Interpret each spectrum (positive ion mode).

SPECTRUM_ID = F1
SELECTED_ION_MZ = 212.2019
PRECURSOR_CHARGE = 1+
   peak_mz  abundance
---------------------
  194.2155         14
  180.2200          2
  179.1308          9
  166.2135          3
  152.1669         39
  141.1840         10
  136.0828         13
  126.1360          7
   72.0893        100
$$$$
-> Best ion formula, uncertain: C13H26NO+. A better scan would help confirm this. Some main peaks are unassigned, so the spectrum may be mixed. Retention time: 27.4 min.

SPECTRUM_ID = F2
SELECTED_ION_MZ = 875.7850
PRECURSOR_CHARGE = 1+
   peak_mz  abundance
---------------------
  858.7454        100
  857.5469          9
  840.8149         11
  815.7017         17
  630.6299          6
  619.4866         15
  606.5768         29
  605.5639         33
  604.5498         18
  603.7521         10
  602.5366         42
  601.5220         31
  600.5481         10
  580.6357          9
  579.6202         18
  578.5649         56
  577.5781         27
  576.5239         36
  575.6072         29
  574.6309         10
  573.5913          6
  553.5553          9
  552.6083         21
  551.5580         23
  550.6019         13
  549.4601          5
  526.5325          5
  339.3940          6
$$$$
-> Ion formula C54H103N2O6+; adduct and structure open. This ion alone may not settle the call. Estimated probability 0.96. Retention time: 27.6 min.
Peak formulas, by exact mass: 551.5580 C40H71+ | 552.6083 C37H78NO+ | 574.6309 C40H80N+ | 576.5239 C33H70NO6+ | 579.6202 C38H79N2O+ | 601.5220 C39H69O4+ | 602.5366 C35H72NO6+ | 605.5639 C38H73N2O3+ | 815.7017 C51H93NO6+•

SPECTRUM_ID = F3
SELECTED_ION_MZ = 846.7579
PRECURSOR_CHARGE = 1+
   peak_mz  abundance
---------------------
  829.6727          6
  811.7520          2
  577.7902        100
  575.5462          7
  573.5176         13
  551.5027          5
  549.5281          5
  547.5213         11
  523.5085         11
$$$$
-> Best ion formula, uncertain: C53H100NO6+. A better scan would help confirm this. Some main peaks are unassigned, so the spectrum may be mixed. Retention time: 27.6 min.

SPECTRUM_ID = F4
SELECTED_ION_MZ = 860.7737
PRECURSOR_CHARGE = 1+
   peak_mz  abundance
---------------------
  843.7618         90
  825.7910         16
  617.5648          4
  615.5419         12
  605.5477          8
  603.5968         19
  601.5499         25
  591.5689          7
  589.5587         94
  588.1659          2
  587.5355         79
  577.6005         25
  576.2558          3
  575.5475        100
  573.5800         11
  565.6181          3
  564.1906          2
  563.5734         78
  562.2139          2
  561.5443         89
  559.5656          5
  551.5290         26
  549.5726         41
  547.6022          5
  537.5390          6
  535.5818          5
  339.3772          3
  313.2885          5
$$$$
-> Best ion formula, uncertain: C54H102NO6+. Retention time: 27.7 min.

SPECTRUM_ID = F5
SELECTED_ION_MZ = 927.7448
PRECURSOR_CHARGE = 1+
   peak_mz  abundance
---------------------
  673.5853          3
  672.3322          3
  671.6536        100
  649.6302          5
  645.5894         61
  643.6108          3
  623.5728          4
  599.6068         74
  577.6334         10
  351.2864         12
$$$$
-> Ion formula C59H100NaO6+; adduct and structure open. A better scan would help confirm this. Retention time: 27.5 min.

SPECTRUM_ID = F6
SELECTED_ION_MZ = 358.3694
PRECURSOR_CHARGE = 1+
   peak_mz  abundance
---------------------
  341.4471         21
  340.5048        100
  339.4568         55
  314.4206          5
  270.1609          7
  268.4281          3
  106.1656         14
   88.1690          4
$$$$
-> Ion formula C22H48NO2+; adduct and structure open. A better scan would help confirm this. Retention time: 28.0 min.

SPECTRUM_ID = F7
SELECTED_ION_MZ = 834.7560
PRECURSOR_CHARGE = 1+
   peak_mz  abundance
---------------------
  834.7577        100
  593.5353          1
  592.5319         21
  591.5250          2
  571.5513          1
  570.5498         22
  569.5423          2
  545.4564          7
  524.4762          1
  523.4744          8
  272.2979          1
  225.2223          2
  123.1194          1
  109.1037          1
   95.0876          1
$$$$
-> Best ion formula, uncertain: C52H100NO6+. A better scan would help confirm this. Estimated probability 0.74. Retention time: 27.8 min.
Peak formulas, by exact mass: 225.2223 C15H29O+ | 523.4744 C33H63O4+ | 570.5498 C35H72NO4+ | 592.5319 C37H70NO4+ | 834.7577 precursor

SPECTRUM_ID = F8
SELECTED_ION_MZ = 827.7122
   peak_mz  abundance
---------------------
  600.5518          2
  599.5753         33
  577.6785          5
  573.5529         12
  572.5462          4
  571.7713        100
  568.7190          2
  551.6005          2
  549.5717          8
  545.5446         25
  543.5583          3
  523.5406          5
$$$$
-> Ion formula C51H96NaO6+; adduct and structure open. A better scan would help confirm this. Retention time: 27.8 min.

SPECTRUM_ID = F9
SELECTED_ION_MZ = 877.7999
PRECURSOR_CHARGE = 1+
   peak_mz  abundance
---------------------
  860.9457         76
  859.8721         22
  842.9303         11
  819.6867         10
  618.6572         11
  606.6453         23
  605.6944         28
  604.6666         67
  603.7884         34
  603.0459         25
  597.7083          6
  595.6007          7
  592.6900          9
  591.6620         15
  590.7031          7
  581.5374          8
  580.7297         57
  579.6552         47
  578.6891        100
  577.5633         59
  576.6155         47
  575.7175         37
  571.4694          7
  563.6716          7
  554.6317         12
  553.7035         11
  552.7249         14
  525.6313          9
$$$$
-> Best ion formula, uncertain: C54H105N2O6+. A better scan would help confirm this. Retention time: 28.0 min.

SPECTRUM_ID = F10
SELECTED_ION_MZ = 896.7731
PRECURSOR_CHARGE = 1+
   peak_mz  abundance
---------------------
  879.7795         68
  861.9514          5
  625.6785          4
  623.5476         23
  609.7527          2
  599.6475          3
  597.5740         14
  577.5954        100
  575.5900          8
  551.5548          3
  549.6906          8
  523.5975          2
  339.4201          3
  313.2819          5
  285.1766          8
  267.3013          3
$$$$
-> Likely formula C57H98O6 ([M+NH4]+, ion C57H102NO6+). Retention time: 27.4 min.

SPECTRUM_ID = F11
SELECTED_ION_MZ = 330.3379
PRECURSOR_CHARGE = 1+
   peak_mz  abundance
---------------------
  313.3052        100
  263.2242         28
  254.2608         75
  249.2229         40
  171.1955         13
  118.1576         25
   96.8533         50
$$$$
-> Likely formula C20H40O2 ([M+NH4]+, ion C20H44NO2+). Some main peaks are unassigned, so the spectrum may be mixed. Retention time: 27.9 min.

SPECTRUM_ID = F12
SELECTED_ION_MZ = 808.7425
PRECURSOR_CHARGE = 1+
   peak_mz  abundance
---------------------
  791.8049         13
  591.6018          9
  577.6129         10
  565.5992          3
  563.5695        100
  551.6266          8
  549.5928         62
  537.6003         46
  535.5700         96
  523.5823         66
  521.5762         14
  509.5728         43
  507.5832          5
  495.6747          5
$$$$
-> Best ion formula, uncertain: C50H98NO6+. A better scan would help confirm this. Retention time: 27.6 min.

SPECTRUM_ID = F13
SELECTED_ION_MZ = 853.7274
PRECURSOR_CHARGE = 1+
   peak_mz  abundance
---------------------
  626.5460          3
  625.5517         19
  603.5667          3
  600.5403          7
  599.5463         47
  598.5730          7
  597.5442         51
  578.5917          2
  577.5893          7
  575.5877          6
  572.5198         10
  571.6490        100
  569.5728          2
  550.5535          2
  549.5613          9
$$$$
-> Ion formula C53H98NaO6+; adduct and structure open. A better scan would help confirm this. Some main peaks are unassigned, so the spectrum may be mixed. Retention time: 27.8 min.

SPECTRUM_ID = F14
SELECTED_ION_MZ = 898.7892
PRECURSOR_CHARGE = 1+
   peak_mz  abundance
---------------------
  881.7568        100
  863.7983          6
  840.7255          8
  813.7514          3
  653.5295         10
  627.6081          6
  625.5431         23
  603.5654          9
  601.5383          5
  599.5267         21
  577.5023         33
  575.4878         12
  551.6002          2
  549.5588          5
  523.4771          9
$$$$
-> Best ion formula, uncertain: C57H104NO6+. Retention time: 27.6 min.

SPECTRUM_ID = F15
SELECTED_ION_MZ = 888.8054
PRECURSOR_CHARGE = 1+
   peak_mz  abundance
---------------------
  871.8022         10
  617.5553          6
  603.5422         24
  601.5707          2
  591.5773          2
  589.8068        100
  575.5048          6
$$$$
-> Best ion formula, uncertain: C56H106NO6+. Retention time: 28.0 min.

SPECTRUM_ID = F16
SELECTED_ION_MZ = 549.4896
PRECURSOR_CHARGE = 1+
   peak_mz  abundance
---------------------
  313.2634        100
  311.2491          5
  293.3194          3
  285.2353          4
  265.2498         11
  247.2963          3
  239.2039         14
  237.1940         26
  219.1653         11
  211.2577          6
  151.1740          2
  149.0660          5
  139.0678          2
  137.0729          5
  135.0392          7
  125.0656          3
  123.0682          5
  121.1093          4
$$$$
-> Ion formula C35H65O4+; adduct and structure open. A better scan would help confirm this. Some main peaks are unassigned, so the spectrum may be mixed. Retention time: 27.9 min.

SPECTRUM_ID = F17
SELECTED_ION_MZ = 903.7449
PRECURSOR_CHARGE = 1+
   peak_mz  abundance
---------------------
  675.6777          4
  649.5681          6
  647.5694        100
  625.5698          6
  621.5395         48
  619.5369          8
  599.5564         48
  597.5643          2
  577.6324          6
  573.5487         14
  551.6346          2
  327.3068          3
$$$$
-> Ion formula C57H100NaO6+; adduct and structure open. A better scan would help confirm this. Retention time: 27.7 min.

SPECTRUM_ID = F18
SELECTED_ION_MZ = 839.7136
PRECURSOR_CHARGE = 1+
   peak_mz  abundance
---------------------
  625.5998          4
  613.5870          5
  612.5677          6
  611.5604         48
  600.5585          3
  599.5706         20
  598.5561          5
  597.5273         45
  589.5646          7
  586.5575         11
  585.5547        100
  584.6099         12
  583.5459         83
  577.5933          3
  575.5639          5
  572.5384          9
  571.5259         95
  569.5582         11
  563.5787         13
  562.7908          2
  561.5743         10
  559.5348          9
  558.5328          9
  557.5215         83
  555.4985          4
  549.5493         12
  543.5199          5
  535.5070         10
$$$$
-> Best ion formula, uncertain: C52H96NaO6+. This ion alone may not settle the call. Retention time: 27.6 min.

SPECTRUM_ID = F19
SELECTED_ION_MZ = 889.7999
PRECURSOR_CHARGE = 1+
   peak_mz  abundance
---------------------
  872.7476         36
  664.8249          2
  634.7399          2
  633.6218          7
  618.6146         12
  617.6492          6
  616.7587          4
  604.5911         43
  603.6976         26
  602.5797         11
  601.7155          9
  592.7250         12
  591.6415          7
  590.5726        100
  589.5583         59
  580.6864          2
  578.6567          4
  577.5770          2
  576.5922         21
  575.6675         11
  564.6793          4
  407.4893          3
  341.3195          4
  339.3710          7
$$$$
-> Best ion formula, uncertain: C55H105N2O6+. This ion alone may not settle the call. Retention time: 27.9 min.

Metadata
Source: Homo sapiens
MS platform: LTQ Orbitrap Velos
Time: 48 h
Strain: HEK293T
Material: cells
Treatment: viral protein orf9c plasmid
Project: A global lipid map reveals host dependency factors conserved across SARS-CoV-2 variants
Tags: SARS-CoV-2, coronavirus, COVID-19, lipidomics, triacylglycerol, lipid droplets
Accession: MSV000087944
